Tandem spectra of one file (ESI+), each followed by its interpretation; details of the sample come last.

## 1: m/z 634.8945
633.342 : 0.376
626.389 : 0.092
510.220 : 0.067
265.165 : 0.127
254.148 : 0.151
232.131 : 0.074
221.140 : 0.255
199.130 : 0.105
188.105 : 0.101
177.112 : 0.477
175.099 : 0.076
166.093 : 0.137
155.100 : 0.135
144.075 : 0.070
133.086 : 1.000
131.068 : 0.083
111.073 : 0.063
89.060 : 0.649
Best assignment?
Fragments with one fitting formula: 89.060 C4H9O2+. Commonly read as 89.060 (polyethylene glycol unit), though other structures fit. No confident formula. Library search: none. Eluted at 223 s.

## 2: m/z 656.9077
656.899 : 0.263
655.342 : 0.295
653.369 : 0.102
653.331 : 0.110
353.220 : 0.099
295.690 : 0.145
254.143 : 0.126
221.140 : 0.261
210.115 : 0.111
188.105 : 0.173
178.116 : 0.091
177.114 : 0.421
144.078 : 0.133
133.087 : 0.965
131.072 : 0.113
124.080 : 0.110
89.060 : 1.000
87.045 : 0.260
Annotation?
Fragments with one fitting formula: 89.060 C4H9O2+, 87.045 C4H7O2+. Commonly read as 89.060 (polyethylene glycol unit), though other structures fit. No confident formula. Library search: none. Eluted at 224 s.

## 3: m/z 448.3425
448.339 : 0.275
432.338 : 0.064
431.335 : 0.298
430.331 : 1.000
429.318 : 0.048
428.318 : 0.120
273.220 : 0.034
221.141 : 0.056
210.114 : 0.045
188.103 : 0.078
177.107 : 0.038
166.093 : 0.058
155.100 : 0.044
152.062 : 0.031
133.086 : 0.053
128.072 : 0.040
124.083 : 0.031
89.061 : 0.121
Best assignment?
The ion is C27H46NO4+. A better scan would help confirm this. (p = 0.91). Eluted at 224 s.
Annotated peaks: 448.339 C27H46NO4+ (precursor); 430.331 C27H44NO3+ (H2O lost)

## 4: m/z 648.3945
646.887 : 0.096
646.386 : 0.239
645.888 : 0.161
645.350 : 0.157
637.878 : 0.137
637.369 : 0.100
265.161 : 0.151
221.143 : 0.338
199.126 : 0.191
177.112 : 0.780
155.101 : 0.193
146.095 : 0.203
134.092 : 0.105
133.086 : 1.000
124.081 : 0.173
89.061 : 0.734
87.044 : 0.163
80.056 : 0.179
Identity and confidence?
Ion formula probably C32H58NO12+. A better scan would help confirm this. (p = 0.80). Eluted at 225 s.
Annotated peaks: 177.112 C8H17O4+; 89.061 C4H9O2+; 87.044 C4H7O2+

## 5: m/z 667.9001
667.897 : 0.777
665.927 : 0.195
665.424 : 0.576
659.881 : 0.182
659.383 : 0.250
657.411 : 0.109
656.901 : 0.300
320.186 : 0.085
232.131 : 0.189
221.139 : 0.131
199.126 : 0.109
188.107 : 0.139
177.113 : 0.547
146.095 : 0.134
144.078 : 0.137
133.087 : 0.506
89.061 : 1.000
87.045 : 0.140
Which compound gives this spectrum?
Fragments with one fitting formula: 146.095 C10H12N+, 87.045 C4H7O2+. No confident formula. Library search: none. Eluted at 225 s.

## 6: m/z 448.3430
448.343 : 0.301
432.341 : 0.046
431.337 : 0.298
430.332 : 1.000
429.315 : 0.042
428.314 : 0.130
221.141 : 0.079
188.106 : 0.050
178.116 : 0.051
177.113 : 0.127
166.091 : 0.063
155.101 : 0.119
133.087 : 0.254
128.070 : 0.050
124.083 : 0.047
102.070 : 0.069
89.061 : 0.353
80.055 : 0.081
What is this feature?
The ion is C27H46NO4+. A better scan would help confirm this. Eluted at 225 s.

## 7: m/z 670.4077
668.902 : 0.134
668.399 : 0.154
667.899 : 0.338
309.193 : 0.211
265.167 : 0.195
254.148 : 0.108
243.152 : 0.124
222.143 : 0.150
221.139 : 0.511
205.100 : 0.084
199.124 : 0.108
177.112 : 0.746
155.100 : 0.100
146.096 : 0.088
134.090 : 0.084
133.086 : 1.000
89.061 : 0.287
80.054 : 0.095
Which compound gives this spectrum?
Fragments with one fitting formula: 146.096 C10H12N+. No confident formula. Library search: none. Eluted at 227 s.

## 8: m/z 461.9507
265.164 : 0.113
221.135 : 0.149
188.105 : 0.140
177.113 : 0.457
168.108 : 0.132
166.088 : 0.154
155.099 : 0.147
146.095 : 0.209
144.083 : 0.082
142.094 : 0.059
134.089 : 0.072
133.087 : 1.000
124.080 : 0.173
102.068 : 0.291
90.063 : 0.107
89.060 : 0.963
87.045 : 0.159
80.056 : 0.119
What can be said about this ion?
Fragments with one fitting formula: 146.095 C10H12N+, 89.060 C4H9O2+, 87.045 C4H7O2+. Commonly read as 89.060 (polyethylene glycol unit), though other structures fit. No confident formula. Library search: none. Eluted at 228 s.

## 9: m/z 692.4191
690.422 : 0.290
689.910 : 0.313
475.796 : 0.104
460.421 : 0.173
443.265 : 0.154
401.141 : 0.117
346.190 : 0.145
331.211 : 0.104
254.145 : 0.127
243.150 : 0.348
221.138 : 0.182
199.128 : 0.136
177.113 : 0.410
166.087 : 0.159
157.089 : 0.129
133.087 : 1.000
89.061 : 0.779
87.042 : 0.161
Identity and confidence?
Ion formula probably C34H62NO13+. A better scan would help confirm this. Eluted at 228 s.

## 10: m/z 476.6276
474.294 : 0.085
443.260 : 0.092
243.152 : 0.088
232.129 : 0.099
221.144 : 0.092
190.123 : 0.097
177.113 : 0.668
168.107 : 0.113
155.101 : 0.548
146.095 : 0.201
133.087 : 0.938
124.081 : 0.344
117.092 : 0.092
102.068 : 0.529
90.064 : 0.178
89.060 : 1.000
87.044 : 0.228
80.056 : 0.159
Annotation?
Fragments with one fitting formula: 89.060 C4H9O2+, 87.044 C4H7O2+. Commonly read as 89.060 (polyethylene glycol unit), though other structures fit. No confident formula. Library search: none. Eluted at 230 s.

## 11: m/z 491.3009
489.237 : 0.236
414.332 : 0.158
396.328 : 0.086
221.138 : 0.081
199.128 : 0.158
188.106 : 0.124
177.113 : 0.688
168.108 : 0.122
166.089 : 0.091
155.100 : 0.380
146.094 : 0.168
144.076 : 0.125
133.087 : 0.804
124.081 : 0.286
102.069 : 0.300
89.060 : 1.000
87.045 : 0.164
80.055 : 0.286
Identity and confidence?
Ion formula probably C28H43O7+. This ion alone may not settle the call. Eluted at 231 s.

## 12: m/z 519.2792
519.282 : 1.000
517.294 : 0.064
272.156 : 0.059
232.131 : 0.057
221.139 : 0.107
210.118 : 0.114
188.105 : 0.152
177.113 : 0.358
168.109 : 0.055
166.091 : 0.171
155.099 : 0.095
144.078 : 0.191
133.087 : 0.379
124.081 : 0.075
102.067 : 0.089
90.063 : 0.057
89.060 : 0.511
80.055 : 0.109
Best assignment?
Ion formula probably C25H43O11+. A better scan would help confirm this. (p = 0.88). Eluted at 232 s.
Structure candidates for C25H42O11 [M+H]+, most likely first: 0.17 O=Cc1ccc(OCCOCCOCCOCCOCCOCCOCCOCCOCCO)cc1; 0.83 something else
Annotated peaks: 519.282 C25H43O11+ (precursor); 272.156 C21H20+•; 221.139 C10H21O5+; 89.060 C4H9O2+

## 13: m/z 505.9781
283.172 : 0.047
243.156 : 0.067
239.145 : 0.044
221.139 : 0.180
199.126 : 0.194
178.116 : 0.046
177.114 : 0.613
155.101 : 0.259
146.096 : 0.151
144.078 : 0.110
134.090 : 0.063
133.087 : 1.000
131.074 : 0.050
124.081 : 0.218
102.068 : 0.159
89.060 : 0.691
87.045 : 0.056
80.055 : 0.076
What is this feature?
Fragments with one fitting formula: 146.096 C10H12N+, 89.060 C4H9O2+. Commonly read as 89.060 (polyethylene glycol unit), though other structures fit. No confident formula. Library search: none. Eluted at 232 s.

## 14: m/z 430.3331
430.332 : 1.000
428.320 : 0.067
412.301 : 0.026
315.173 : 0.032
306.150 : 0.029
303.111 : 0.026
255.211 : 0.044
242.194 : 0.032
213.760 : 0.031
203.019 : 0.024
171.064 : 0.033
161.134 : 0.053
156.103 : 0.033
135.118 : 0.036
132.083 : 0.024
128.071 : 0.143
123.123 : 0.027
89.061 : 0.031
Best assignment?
Ion formula probably C27H44NO3+. A better scan would help confirm this. Eluted at 233 s.

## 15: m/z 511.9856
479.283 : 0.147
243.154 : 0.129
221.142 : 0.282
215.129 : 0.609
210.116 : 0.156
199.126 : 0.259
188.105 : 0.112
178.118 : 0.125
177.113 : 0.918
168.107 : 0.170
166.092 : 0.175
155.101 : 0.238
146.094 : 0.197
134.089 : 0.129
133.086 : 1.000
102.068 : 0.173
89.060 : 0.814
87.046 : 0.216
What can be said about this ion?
Fragments with one fitting formula: 89.060 C4H9O2+. Commonly read as 89.060 (polyethylene glycol unit), though other structures fit. No confident formula. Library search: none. Eluted at 233 s.

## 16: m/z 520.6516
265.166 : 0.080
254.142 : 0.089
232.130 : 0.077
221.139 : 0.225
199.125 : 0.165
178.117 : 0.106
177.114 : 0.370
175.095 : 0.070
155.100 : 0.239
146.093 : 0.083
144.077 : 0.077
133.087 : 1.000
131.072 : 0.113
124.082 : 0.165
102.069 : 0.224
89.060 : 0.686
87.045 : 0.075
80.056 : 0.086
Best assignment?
Fragments with one fitting formula: 89.060 C4H9O2+, 87.045 C4H7O2+. Commonly read as 89.060 (polyethylene glycol unit), though other structures fit. No confident formula. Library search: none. Eluted at 233 s.

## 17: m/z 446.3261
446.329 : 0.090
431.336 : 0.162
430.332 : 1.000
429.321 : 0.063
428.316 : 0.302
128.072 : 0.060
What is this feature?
The ion is C27H44NO4+. Eluted at 235 s.

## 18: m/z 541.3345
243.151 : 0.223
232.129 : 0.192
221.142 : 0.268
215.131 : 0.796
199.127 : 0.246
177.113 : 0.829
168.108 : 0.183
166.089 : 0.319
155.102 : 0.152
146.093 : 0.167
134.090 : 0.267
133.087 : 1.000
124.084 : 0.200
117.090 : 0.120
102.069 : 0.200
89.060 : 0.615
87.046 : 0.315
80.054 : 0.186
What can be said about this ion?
Ion formula probably C27H50NaO9+. The call may need more than this one scan. Some main peaks are unassigned, so the spectrum may be mixed. Eluted at 235 s.

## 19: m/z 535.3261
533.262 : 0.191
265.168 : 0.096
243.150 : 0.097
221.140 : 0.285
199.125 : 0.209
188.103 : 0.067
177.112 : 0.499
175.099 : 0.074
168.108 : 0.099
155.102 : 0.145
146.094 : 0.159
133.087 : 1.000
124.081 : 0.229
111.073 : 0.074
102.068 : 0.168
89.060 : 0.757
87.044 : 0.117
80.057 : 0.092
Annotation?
Fragments with one fitting formula: 89.060 C4H9O2+, 87.044 C4H7O2+. Commonly read as 89.060 (polyethylene glycol unit), though other structures fit. No confident formula. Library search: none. Eluted at 235 s.

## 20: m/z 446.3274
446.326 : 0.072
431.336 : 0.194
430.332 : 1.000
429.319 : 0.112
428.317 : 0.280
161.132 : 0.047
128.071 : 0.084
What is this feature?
The ion is C27H44NO4+. Eluted at 236 s.

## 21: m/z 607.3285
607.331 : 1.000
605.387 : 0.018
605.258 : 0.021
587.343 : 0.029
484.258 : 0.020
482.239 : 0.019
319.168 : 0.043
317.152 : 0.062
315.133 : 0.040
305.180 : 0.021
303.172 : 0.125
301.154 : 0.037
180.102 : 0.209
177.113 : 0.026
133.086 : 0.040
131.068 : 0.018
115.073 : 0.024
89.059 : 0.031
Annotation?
Ion formula probably C29H51O13+. A better scan would help confirm this. Eluted at 237 s.

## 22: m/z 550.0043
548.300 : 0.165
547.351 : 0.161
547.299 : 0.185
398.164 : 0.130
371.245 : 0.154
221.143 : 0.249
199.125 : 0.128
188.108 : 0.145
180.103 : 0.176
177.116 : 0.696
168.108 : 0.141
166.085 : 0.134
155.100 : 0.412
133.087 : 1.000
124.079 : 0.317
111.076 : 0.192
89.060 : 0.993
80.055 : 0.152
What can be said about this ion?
Fragments with one fitting formula: 89.060 C4H9O2+. Commonly read as 89.060 (polyethylene glycol unit), though other structures fit. No confident formula. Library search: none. Eluted at 237 s.

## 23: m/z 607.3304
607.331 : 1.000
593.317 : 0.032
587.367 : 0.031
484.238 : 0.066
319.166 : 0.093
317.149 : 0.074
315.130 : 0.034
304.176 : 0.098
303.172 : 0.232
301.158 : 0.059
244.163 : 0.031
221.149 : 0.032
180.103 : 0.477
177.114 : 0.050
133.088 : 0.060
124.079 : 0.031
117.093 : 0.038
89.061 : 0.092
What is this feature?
Ion formula probably C29H51O13+. A better scan would help confirm this. Eluted at 238 s.

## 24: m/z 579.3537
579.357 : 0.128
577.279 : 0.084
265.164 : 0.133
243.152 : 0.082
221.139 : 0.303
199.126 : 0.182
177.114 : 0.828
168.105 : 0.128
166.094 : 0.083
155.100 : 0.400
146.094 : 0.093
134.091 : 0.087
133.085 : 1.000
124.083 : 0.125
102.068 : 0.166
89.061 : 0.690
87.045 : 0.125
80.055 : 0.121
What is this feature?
Ion formula probably C32H51O9+. A better scan would help confirm this. Eluted at 239 s.

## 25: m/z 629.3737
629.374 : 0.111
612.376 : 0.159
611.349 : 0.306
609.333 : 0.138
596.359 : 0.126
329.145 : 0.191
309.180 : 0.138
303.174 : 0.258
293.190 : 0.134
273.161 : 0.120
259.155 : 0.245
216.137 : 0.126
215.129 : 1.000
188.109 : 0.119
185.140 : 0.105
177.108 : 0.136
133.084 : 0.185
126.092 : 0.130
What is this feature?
Ion formula probably C29H57O14+. A better scan would help confirm this. Eluted at 239 s.

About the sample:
Species: Homo sapiens
Acquired on: maXis impact HD
Preparation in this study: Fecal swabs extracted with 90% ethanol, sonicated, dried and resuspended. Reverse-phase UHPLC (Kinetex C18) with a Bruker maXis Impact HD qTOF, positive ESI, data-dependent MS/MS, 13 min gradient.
Material: stool (fecal swab)
Extract: 90% ethanol-water
Method: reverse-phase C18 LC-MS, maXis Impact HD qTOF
Project: American Gut Phase 1 - Metabolomics
Keywords: human, stool, fecal, metabolome
Accession: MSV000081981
